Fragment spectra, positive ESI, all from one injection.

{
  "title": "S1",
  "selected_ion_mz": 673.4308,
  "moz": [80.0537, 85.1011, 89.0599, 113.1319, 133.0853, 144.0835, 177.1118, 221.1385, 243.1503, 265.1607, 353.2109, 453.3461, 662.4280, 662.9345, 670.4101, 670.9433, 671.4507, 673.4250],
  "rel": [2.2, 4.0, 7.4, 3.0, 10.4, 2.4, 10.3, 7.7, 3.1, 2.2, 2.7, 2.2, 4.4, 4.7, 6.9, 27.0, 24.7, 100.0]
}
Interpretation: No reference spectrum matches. No confident formula. Small ions: 113.1319 C8H17+, 89.0599 C4H9O2+, 85.1011 C6H13+. Commonly read as 89.0599 (polyethylene glycol unit), though other structures fit. Elutes at 370 s.

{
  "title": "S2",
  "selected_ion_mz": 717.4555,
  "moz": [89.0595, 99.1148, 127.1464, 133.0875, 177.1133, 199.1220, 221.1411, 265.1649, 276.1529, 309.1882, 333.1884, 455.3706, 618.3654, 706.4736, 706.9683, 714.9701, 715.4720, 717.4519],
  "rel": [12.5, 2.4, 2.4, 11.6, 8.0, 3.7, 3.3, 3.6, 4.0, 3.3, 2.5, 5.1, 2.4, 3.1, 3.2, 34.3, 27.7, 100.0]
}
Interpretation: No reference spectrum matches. No confident formula. Small ions: 89.0595 C4H9O2+. Commonly read as 89.0595 (polyethylene glycol unit), though other structures fit. Elutes at 370 s.

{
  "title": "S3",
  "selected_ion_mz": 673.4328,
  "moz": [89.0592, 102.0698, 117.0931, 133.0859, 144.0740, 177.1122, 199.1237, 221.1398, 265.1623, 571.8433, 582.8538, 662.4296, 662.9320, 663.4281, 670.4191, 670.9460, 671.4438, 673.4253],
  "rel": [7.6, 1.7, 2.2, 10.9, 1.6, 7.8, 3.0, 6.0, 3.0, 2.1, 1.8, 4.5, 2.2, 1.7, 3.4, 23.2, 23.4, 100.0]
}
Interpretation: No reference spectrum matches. No confident formula. Small ions: 89.0592 C4H9O2+. Commonly read as 89.0592 (polyethylene glycol unit), though other structures fit. Elutes at 370 s.
